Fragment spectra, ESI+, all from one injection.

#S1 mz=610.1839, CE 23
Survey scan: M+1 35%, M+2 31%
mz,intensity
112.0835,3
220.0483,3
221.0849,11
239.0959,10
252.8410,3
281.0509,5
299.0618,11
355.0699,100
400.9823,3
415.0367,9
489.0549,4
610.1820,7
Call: Likely siloxane background ion. (p = 0.95). Observed at 134 s.

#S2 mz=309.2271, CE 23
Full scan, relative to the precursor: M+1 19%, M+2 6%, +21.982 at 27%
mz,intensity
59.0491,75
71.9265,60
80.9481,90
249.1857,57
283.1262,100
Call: Best ion formula, uncertain: C15H33O6+. Observed at 132 s.

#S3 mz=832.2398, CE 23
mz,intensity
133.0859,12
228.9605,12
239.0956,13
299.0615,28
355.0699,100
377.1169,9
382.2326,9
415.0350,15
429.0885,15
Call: Likely siloxane background ion. (p = 0.95). Observed at 132 s.

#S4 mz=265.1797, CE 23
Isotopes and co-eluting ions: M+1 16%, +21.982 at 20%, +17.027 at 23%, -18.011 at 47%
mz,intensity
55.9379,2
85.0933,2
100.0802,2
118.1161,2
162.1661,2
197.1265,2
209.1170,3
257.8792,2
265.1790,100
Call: Best ion formula, uncertain: C16H25O3+. Observed at 129 s.

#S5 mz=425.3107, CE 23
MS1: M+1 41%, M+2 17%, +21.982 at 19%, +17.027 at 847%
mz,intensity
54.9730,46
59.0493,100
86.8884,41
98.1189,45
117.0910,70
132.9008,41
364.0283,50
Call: Likely PPG (7), CC(O)COC(C)COC(C)COC(C)COC(C)COC(C)COC(C)CO (C21H44O8, [M+H]+). Observed at 126 s.

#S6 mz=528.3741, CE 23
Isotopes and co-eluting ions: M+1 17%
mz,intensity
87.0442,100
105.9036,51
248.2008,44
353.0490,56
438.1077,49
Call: Best ion formula, uncertain: C25H54NO10+. A better scan would help confirm this. Much of the strong signal is not assigned to this ion. Observed at 122 s.

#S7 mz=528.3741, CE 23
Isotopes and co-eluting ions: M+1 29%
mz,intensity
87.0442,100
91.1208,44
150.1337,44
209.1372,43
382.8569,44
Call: Best ion formula, uncertain: C25H54NO10+. A better scan would help confirm this. Observed at 133 s.

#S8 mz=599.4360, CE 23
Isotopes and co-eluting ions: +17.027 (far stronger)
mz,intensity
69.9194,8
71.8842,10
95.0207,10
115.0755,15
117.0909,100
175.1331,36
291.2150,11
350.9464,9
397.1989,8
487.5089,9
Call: Likely PPG (10), CC(O)COC(C)COC(C)COC(C)COC(C)COC(C)COC(C)COC(C)COC(C)COC(C)CO (C30H62O11, [M+H]+). A better scan would help confirm this. (p = 0.72). Observed at 129 s.
Chance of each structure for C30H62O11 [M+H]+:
  PPG (10), CC(O)COC(C)COC(C)COC(C)COC(C)COC(C)COC(C)COC(C)COC(C)COC(C)CO, p=72%
  other, p=28%
Fragment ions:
  175.1331: C9H19O3+
  117.0909: C6H13O2+
  115.0755: C6H11O2+

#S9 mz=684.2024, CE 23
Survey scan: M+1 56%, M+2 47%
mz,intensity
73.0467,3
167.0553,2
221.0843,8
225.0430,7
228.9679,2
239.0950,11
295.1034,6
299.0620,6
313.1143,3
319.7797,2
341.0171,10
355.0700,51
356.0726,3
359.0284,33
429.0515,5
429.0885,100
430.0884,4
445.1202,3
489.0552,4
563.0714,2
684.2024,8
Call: Likely siloxane background ion. (p = 0.95). Observed at 128 s.

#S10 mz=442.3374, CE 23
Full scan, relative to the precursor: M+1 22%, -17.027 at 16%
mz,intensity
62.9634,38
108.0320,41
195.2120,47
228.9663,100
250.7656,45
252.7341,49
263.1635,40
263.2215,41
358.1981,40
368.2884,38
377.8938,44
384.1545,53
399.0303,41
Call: Ion formula C21H48NO8+; adduct and structure open. This ion alone may not settle the call. Observed at 125 s.

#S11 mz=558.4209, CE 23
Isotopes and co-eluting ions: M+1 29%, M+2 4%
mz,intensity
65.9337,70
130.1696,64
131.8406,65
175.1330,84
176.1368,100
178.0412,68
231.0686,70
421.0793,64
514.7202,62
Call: Ion formula C27H60NO10+; adduct and structure open. A better scan would help confirm this. Much of the strong signal is not assigned to this ion. Observed at 121 s.

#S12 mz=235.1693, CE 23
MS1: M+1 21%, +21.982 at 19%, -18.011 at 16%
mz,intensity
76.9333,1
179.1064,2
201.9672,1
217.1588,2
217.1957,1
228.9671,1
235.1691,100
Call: Best ion formula, uncertain: C15H23O2+. Observed at 122 s.

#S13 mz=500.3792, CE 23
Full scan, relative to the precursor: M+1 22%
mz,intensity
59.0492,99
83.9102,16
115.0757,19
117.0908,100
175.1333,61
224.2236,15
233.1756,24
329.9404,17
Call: Likely PPG (8), CC(O)COC(C)COC(C)COC(C)COC(C)COC(C)COC(C)COC(C)CO (C24H50O9, [M+NH4]+). Class: Organooxygen compounds. (p = 0.70). Observed at 129 s.
Chance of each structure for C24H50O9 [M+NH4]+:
  PPG (8), CC(O)COC(C)COC(C)COC(C)COC(C)COC(C)COC(C)COC(C)CO, p=70%
  CC(O)COC(C)COC(C)COC(C)COCC(C)OCC(C)OCC(C)OCC(C)O, p=6%
  other, p=24%
Fragment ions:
  233.1756: C12H25O4+
  175.1333: C9H19O3+
  117.0908: C6H13O2+
  115.0757: C6H11O2+
  59.0492: C3H7O+

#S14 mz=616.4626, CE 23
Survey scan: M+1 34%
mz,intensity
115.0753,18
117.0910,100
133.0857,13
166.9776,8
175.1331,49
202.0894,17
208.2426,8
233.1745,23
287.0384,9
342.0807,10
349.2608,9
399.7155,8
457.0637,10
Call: Likely PPG (10), CC(O)COC(C)COC(C)COC(C)COC(C)COC(C)COC(C)COC(C)COC(C)COC(C)CO or a close isomer (C30H62O11, [M+NH4]+). Class: Organooxygen compounds. (p = 0.90). Observed at 123 s.
Chance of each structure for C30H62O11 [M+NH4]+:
  PPG (10), CC(O)COC(C)COC(C)COC(C)COC(C)COC(C)COC(C)COC(C)COC(C)COC(C)CO, p=45%
  CC(O)COC(C)COC(C)COC(C)COC(C)COCC(C)OCC(C)OCC(C)OCC(C)OCC(C)O, p=10%
  other, p=45%
Fragment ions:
  233.1745: C12H25O4+
  175.1331: C9H19O3+
  133.0857: C6H13O3+
  117.0910: C6H13O2+
  115.0753: C6H11O2+

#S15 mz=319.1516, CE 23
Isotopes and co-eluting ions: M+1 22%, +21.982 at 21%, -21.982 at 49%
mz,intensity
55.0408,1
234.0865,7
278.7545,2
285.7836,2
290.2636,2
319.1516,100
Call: Best ion formula, uncertain: C16H24NaO5+. This ion alone may not settle the call. (p = 0.77). Observed at 125 s.
Fragment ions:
  319.1516: C16H24NaO5+ (precursor)
  234.0865: C11H15NaO4+•

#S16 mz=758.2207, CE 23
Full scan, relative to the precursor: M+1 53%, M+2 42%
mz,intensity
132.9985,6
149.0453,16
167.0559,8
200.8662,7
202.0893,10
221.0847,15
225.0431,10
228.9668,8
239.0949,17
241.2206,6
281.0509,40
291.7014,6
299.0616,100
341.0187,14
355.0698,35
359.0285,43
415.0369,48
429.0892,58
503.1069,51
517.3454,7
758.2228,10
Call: No formula scored well. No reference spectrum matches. Observed at 130 s.

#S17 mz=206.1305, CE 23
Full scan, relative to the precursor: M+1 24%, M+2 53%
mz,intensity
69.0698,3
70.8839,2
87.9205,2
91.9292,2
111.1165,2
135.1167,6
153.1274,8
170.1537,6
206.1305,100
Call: Best ion formula, uncertain: C10H21ClNO+. A better scan would help confirm this. Observed at 127 s.

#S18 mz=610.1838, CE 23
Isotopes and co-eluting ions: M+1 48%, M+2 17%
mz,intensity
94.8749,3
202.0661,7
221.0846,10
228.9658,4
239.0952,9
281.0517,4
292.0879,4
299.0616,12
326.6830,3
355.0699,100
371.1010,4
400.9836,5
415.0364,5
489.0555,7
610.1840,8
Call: Likely siloxane background ion. (p = 0.95). Observed at 123 s.

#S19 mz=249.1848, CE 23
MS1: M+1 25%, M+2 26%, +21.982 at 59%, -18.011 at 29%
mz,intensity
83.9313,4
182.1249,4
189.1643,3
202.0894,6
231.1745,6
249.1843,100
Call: Best ion formula, uncertain: C16H25O2+. Observed at 127 s.

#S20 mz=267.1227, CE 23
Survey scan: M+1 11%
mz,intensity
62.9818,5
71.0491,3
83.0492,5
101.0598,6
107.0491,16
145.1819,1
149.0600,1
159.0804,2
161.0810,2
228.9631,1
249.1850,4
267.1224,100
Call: Ion C14H19O5+, likely [M+H]+ of C14H18O5; structure open. (p = 0.76). Observed at 130 s.
Chance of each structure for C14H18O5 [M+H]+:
  COC1CC(O)C2OC(c3ccccc3)OCC2O1, p=9%
  Methyl 4,6-O-benzylidene-3-deoxy-a-glucopyranoside, COC1OC2COC(c3ccccc3)OC2CC1O, p=8%
  CC1OC2COC(c3ccccc3)OC2C(O)C1O, p=5%
  O=C(CCc1ccc(O)cc1)OCC1(CO)COC1 (in silico), p=4%
  [5-(hydroxymethyl)-2-phenyl-1,3-dioxan-5-yl]methyl acetate, CC(=O)OCC1(CO)COC(c2ccccc2)OC1 (in silico), p=3%
  other, p=71%
Fragment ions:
  267.1224: C14H19O5+ (precursor)
  161.0810: C7H13O4+
  159.0804: C11H11O+
  149.0600: C9H9O2+
  107.0491: C7H7O+
  101.0598: C5H9O2+
  83.0492: C5H7O+
  71.0491: C4H7O+

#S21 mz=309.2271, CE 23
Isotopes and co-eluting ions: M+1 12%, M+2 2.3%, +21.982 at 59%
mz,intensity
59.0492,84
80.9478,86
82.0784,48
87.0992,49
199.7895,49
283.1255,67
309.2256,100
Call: Best ion formula, uncertain: C15H33O6+. Observed at 121 s.

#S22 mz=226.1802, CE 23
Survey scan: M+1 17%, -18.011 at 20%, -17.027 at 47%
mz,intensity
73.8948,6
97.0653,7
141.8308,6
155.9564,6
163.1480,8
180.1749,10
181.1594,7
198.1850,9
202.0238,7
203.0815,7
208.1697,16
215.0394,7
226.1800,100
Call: Best ion formula, uncertain: C13H24NO2+. (p = 0.89). Observed at 124 s.
Fragment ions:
  226.1800: C13H24NO2+ (precursor)
  208.1697: C13H22NO+ loss of H2O
  198.1850: C12H24NO+ loss of CO
  181.1594: C12H21O+ loss of CH3NO
  180.1749: C12H22N+ loss of CH2O2
  163.1480: C12H19+ loss of CH5NO2
  97.0653: C6H9O+

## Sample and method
Sample origin: Homo sapiens
Acquired on: Thermo Orbitrap Exploris 240
Time: 48 hours post infection
Material: cultured fibroblast cells
Strain: HFF-hTERT fibroblasts
Treatment: HCMV infection (TB40/E-GFP)
This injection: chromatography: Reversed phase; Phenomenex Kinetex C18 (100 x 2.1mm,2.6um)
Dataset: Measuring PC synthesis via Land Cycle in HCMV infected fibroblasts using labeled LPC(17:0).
